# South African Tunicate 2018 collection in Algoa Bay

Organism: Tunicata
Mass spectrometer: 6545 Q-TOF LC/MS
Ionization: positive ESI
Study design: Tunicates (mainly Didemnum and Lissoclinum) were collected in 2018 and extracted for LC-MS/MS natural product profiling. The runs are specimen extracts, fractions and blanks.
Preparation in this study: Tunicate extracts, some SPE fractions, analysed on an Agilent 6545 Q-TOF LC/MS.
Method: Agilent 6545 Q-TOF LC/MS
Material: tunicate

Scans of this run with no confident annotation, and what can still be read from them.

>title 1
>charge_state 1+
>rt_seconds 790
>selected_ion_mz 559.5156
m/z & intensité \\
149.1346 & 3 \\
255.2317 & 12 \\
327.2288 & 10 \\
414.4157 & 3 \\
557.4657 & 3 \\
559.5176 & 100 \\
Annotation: Best ion formula, uncertain: C34H68N2NaO2+. Another ion of the same compound would help confirm this.

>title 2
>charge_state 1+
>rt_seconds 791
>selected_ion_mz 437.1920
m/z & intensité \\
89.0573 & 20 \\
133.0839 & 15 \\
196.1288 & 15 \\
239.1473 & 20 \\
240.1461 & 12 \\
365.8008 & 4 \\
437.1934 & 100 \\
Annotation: Best ion formula, uncertain: C24H30NaO6+. A better scan would help confirm this.

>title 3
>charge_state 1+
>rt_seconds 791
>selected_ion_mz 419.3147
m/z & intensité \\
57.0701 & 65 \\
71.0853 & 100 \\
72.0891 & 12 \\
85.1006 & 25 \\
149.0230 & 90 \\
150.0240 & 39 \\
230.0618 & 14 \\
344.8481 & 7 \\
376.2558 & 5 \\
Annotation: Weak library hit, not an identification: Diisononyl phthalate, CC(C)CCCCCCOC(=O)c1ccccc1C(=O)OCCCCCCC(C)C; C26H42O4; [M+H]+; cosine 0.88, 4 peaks. Ranked ion formulas (unconfirmed): C26H43O4+ (64% of fragment height). If right, neutral C26H42O4, [M+H]+. If C26H43O4+: fragments: 149.0230 C8H5O3+, 85.1006 C6H13+, 71.0853 C5H11+, 57.0701 C4H9+.

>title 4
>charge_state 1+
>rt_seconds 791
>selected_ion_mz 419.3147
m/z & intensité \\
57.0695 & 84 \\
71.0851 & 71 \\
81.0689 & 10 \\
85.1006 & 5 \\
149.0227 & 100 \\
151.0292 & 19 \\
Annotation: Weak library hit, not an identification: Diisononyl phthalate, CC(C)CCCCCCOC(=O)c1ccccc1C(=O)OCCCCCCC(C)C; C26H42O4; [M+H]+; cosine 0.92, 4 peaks. Formula: undetermined. Small ions: 85.1006 C6H13+, 81.0689 C6H9+, 71.0851 C5H11+, 57.0695 C4H9+.

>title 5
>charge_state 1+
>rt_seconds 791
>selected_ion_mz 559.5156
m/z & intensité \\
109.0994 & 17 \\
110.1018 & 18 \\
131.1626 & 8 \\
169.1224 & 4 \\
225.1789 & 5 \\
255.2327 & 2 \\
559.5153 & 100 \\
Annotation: Composition C34H68N2NaO2+; not identified further. Another ion of the same compound would help confirm this.

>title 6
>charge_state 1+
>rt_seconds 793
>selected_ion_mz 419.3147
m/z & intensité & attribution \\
55.0548 & 1 &  \\
57.0694 & 90 & C4H9+ \\
65.0389 & 8 & C5H5+ \\
121.0263 & 66 &  \\
145.0977 & 18 &  \\
149.0234 & 100 & C8H5O3+ \\
150.0273 & 7 &  \\
263.1637 & 14 & C16H23O3+ \\
Annotation: Tentatively Diisononyl phthalate, CC(C)CCCCCCOC(=O)c1ccccc1C(=O)OCCCCCCC(C)C or a related isomer (C26H42O4, [M+H]+). Likely class: Benzene and substituted derivatives. (p = 0.58).
Ranked candidates for C26H42O4 [M+H]+: Diisononyl phthalate, CC(C)CCCCCCOC(=O)c1ccccc1C(=O)OCCCCCCC(C)C 58% | CC(C)CCCCCCCOC(=O)c1ccccc1C(=O)OCCCCCC(C)C 6% | Dinonyl phthalate, CCCCCCCCCOC(=O)c1ccccc1C(=O)OCCCCCCCCC 5% | Bis(3,5,5-trimethylhexyl) phthalate, CC(CCOC(=O)c1ccccc1C(=O)OCCC(C)CC(C)(C)C)CC(C)(C)C 5% | CC(C)CCCCCCCCOC(=O)c1ccccc1C(=O)OCCCCC(C)C 4% | none of these 22%

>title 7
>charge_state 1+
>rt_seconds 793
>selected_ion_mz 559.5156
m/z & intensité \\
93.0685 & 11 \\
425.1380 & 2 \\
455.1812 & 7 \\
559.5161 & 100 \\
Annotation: Composition C34H68N2NaO2+; not identified further. Another ion of the same compound would help confirm this.

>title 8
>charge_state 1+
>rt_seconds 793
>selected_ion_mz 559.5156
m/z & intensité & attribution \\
57.0691 & 100 & C4H9+ \\
71.0836 & 13 &  \\
79.0540 & 75 & C6H7+ \\
89.0594 & 77 &  \\
105.0360 & 66 &  \\
159.0620 & 54 &  \\
160.1216 & 16 &  \\
248.1505 & 64 &  \\
283.2205 & 23 &  \\
315.2657 & 23 & C20H36NaO+ \\
559.5123 & 43 & C34H68N2NaO2+ (precursor) \\
Annotation: Best ion formula, uncertain: C34H68N2NaO2+. Another ion of the same compound would help confirm this. (p = 0.69)

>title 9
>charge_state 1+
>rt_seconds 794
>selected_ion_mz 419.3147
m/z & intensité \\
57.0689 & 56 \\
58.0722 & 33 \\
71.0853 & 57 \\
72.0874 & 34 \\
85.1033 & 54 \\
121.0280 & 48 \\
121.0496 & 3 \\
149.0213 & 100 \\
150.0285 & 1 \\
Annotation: Composition C26H43O4+; not identified further. A better scan would help confirm this. Some main peaks are unassigned, so the spectrum may be mixed.

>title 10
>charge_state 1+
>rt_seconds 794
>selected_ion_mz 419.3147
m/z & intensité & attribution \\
57.0691 & 89 & C4H9+ \\
67.0531 & 48 &  \\
72.0892 & 15 &  \\
85.1004 & 8 & C6H13+ \\
93.0335 & 10 & C6H5O+ \\
94.0361 & 17 &  \\
105.0697 & 26 & C8H9+ \\
121.0274 & 97 & C7H5O2+ \\
121.0841 & 1 &  \\
149.0218 & 100 &  \\
150.0297 & 10 &  \\
229.1788 & 20 & C13H25O3+ \\
292.1066 & 21 &  \\
Annotation: Composition C26H43O4+; not identified further. A better scan would help confirm this. (p = 0.98)

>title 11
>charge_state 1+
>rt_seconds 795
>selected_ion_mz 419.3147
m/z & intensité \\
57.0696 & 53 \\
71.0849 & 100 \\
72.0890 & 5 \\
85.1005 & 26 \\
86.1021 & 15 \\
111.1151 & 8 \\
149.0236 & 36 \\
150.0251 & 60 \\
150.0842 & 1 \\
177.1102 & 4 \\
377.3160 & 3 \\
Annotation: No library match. Formula: undetermined. Small ions: 85.1005 C6H13+, 71.0849 C5H11+, 57.0696 C4H9+.

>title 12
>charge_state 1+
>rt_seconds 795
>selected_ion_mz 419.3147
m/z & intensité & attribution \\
57.0697 & 70 & C4H9+ \\
58.0729 & 23 &  \\
71.0850 & 100 & C5H11+ \\
85.1033 & 7 &  \\
149.0219 & 73 &  \\
150.0240 & 62 &  \\
Annotation: Composition C26H43O4+; not identified further. A better scan would help confirm this. (p = 0.98).
Ranked candidates for C26H42O4 [M+H]+: Diisononyl phthalate, CC(C)CCCCCCOC(=O)c1ccccc1C(=O)OCCCCCCC(C)C 23% | Octyl decyl phthalate, CCCCCCCCCCOC(=O)c1ccccc1C(=O)OCCCCCCCC 7% | Dinonyl phthalate, CCCCCCCCCOC(=O)c1ccccc1C(=O)OCCCCCCCCC 7% | none of these 63%

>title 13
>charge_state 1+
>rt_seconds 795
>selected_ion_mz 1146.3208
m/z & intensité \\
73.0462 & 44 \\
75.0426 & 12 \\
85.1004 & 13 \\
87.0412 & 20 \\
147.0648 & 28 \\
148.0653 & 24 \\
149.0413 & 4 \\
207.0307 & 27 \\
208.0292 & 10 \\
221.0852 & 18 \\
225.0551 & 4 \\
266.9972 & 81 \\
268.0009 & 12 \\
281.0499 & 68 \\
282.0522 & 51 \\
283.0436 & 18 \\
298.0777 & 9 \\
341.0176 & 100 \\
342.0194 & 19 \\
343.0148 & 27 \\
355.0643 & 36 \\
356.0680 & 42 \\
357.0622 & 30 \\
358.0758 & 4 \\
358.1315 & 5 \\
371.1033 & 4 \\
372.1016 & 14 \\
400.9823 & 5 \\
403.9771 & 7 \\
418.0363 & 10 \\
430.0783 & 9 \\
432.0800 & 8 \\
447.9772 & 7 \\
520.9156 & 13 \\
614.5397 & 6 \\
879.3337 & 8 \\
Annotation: Likely siloxane background ion. (p = 0.95)

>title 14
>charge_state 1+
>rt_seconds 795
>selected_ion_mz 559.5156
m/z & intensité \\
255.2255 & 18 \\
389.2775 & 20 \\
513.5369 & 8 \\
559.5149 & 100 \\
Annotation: Best ion formula, uncertain: C34H68N2NaO2+. Another ion of the same compound would help confirm this.

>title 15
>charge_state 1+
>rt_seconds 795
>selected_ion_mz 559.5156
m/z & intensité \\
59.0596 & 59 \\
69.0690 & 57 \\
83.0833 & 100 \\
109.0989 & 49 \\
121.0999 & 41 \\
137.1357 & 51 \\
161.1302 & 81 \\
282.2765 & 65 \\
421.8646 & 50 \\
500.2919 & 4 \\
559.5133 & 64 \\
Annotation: Best ion formula, uncertain: C34H68N2NaO2+. Another ion of the same compound would help confirm this.

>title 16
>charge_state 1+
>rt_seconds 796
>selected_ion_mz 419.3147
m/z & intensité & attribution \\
57.0708 & 16 &  \\
65.0371 & 13 &  \\
81.0683 & 8 &  \\
93.0335 & 20 & C6H5O+ \\
121.0268 & 42 &  \\
149.0225 & 100 & C8H5O3+ \\
150.0264 & 2 &  \\
209.1179 & 3 &  \\
Annotation: Composition C26H43O4+; not identified further. A better scan would help confirm this. (p = 0.96).
Ranked candidates for C26H42O4 [M+H]+: Octyl decyl phthalate, CCCCCCCCCCOC(=O)c1ccccc1C(=O)OCCCCCCCC 9% | Diisononyl phthalate, CC(C)CCCCCCOC(=O)c1ccccc1C(=O)OCCCCCCC(C)C 9% | Dinonyl phthalate, CCCCCCCCCOC(=O)c1ccccc1C(=O)OCCCCCCCCC 4% | 2-O-dodecyl 1-O-hexyl benzene-1,2-dicarboxylate, CCCCCCCCCCCCOC(=O)c1ccccc1C(=O)OCCCCCC 3% | none of these 75%
